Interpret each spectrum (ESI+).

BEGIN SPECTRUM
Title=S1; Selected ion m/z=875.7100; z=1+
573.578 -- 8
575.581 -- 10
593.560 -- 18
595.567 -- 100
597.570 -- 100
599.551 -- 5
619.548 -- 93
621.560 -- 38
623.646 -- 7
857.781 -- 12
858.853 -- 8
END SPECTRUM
Composition C55H96NaO6+; not identified further. A better scan would help confirm this. RT 1605 s.

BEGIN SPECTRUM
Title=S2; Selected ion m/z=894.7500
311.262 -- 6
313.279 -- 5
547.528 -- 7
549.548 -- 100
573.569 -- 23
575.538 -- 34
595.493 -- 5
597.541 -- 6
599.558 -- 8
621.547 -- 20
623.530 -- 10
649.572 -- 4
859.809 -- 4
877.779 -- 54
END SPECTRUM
Best ion formula, uncertain: C57H100NO6+. Likely class: Glycerolipids. A better scan would help confirm this. RT 1601 s.
Fragment ions: 595.493 C36H67O6+ | 575.538 C38H71O3+

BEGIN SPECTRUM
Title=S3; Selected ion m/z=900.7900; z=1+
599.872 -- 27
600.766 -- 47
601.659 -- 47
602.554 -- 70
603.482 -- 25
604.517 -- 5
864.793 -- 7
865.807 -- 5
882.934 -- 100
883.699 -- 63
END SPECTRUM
Best ion formula, uncertain: C57H104NO6+. The selected precursor is its M+2 isotope peak. RT 1626 s.

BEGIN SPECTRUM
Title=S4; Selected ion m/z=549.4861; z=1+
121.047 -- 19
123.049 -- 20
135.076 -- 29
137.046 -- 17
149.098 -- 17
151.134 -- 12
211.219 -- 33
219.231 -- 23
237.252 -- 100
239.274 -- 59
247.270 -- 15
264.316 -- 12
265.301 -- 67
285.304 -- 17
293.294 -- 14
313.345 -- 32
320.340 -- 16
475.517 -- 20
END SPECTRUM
Best ion formula, uncertain: C35H65O4+. Much of the strong signal is not assigned to this ion. RT 1624 s.

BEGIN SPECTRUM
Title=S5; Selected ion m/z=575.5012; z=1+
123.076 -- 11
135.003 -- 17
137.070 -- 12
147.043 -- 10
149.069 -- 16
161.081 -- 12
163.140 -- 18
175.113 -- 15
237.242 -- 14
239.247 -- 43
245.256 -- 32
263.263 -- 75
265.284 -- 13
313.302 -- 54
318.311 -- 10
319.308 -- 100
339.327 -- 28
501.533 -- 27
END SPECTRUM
Composition C37H67O4+; not identified further. A better scan would help confirm this. Much of the strong signal is not assigned to this ion. RT 1632 s.

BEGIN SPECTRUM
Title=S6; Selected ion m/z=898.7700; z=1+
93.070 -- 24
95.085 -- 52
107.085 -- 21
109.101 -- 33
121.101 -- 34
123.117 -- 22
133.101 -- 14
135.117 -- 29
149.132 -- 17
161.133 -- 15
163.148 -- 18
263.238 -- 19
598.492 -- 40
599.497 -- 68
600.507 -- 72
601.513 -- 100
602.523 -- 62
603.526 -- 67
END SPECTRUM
Fragments with one fitting formula: 163.148 C12H19+, 161.133 C12H17+, 149.132 C11H17+, 135.117 C10H15+, 133.101 C10H13+, 123.117 C9H15+, 121.101 C9H13+, 109.101 C8H13+, 107.085 C8H11+, 95.085 C7H11+, 93.070 C7H9+. RT 1610 s.

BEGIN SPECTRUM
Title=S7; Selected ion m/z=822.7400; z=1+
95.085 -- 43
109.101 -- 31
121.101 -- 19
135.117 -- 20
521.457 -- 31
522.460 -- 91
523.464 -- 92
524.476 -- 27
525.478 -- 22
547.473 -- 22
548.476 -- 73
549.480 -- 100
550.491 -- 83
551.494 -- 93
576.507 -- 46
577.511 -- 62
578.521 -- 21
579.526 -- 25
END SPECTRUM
Best ion formula, uncertain: C51H98NO6+. The selected precursor is its M+2 isotope peak. RT 1620 s.

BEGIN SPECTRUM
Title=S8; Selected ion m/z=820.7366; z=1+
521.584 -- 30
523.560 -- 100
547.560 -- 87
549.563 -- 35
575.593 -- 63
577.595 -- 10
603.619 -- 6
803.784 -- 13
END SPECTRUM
Composition C51H98NO6+; not identified further. A better scan would help confirm this. Much of the strong signal is not assigned to this ion. RT 1626 s.

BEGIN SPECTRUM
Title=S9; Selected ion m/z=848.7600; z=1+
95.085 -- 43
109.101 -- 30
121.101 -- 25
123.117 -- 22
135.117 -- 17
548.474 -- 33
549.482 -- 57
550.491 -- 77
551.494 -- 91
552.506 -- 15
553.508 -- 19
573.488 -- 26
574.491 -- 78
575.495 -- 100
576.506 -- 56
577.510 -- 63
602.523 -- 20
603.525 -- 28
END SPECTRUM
Composition C53H100NO6+; not identified further. The selected precursor is its M+2 isotope peak. RT 1630 s.

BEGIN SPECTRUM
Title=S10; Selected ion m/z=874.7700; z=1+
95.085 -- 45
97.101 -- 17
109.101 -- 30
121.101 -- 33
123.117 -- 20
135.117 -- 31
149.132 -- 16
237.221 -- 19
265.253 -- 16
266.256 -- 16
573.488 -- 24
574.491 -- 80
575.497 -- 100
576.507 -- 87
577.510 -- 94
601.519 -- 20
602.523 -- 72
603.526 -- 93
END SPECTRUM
Fragments with one fitting formula: 149.132 C11H17+, 135.117 C10H15+, 123.117 C9H15+, 121.101 C9H13+, 109.101 C8H13+, 97.101 C7H13+, 95.085 C7H11+. RT 1622 s.

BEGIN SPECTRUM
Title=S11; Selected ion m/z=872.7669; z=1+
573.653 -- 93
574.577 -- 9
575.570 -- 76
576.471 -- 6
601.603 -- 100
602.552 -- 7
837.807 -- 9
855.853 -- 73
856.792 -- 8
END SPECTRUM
Composition C55H102NO6+; not identified further. A better scan would help confirm this. RT 1621 s.

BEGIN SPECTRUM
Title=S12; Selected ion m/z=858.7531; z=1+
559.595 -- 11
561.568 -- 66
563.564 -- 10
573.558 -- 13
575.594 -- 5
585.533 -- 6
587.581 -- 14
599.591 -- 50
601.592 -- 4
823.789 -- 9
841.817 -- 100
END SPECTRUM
Composition C54H100NO6+; not identified further. A better scan would help confirm this. Much of the strong signal is not assigned to this ion. RT 1612 s.

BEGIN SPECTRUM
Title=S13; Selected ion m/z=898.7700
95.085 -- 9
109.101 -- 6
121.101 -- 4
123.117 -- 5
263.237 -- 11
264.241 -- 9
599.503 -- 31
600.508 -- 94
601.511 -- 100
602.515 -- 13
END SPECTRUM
Fragments with one fitting formula: 109.101 C8H13+, 95.085 C7H11+. RT 1599 s.

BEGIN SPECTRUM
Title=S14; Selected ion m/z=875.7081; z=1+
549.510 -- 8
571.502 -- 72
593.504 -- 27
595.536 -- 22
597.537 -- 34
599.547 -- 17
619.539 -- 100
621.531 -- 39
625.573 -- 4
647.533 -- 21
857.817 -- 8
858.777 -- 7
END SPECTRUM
Composition C55H96NaO6+; not identified further. A better scan would help confirm this. RT 1616 s.

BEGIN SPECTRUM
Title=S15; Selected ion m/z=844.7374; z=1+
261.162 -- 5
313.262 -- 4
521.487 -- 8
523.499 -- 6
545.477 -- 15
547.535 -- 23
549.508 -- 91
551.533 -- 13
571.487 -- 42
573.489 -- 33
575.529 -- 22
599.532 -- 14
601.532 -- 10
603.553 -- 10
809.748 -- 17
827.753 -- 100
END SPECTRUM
Best ion formula, uncertain: C53H98NO6+. RT 1609 s.

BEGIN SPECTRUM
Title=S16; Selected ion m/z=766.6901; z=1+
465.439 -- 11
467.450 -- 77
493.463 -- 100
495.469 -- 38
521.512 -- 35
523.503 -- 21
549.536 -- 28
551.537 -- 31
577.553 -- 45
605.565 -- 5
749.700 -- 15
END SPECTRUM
Best ion formula, uncertain: C47H92NO6+. RT 1593 s.

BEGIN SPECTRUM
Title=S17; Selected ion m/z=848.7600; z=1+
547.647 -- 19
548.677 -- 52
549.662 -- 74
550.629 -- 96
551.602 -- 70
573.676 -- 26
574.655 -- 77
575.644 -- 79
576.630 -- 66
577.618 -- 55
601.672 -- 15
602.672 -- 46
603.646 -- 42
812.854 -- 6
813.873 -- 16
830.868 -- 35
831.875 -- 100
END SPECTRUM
Composition C53H100NO6+; not identified further. The selected precursor is its M+2 isotope peak. RT 1622 s.

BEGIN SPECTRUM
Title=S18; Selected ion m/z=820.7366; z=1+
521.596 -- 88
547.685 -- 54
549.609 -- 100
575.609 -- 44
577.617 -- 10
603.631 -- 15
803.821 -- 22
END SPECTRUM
Best ion formula, uncertain: C51H98NO6+. A better scan would help confirm this. RT 1617 s.

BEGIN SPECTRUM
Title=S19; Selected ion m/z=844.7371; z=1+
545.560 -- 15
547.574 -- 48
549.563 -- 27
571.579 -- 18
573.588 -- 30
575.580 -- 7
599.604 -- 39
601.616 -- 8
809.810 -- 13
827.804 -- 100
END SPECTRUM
Best ion formula, uncertain: C53H98NO6+. A better scan would help confirm this. RT 1599 s.

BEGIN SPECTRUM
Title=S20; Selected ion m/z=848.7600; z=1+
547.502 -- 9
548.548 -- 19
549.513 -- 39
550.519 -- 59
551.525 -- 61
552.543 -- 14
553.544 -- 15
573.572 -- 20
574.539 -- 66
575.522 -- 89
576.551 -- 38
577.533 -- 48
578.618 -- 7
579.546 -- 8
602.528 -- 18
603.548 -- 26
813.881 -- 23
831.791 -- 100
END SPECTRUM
Best ion formula, uncertain: C53H100NO6+. The selected precursor is its M+2 isotope peak. RT 1630 s.

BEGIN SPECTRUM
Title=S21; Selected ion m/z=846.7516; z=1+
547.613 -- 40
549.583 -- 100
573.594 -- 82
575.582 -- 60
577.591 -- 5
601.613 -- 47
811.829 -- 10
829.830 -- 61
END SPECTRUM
Composition C53H100NO6+; not identified further. A better scan would help confirm this. RT 1626 s.

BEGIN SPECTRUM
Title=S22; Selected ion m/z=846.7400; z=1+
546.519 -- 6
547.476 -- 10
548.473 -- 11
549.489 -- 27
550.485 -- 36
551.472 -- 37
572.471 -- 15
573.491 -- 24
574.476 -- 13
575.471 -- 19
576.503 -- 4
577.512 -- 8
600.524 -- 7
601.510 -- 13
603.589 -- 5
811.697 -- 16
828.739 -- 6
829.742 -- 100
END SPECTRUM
Best ion formula, uncertain: C53H98NO6+. The selected precursor is its M+2 isotope peak. RT 1604 s.

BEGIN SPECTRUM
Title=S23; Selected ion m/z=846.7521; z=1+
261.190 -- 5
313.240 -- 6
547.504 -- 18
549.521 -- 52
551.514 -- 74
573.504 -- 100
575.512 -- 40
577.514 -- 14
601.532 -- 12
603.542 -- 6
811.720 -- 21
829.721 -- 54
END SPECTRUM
Best ion formula, uncertain: C53H100NO6+. RT 1634 s.

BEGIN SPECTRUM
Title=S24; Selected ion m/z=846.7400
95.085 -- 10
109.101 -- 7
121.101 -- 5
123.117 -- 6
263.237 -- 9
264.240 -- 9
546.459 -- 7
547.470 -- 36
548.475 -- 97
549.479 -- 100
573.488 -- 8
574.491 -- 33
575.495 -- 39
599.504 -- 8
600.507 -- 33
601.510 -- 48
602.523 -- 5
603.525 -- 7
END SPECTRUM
Fragments with one fitting formula: 123.117 C9H15+, 121.101 C9H13+, 109.101 C8H13+, 95.085 C7H11+. RT 1593 s.

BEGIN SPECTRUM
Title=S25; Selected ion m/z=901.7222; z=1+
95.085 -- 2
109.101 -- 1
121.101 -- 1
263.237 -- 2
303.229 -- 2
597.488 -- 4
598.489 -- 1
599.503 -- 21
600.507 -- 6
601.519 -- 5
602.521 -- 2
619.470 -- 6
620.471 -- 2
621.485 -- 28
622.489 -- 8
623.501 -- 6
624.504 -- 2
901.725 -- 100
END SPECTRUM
Best ion formula, uncertain: C57H98NaO6+. RT 1602 s.
Fragment ions: 901.725 precursor | 621.485 C39H66NaO4+ | 601.519 C39H69O4+ | 599.503 C39H67O4+ | 597.488 C39H65O4+ | 303.229 C18H32NaO2+ | 263.237 C18H31O+ | 121.101 C9H13+ | 109.101 C8H13+ | 95.085 C7H11+

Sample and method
Mass spectrometer: LTQ Velos ETD
Preparation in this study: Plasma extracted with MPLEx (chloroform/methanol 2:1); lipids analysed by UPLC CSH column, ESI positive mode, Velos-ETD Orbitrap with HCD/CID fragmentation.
Method: LC-MS/MS lipidomics, positive mode
Run type: pooled QC
Dataset: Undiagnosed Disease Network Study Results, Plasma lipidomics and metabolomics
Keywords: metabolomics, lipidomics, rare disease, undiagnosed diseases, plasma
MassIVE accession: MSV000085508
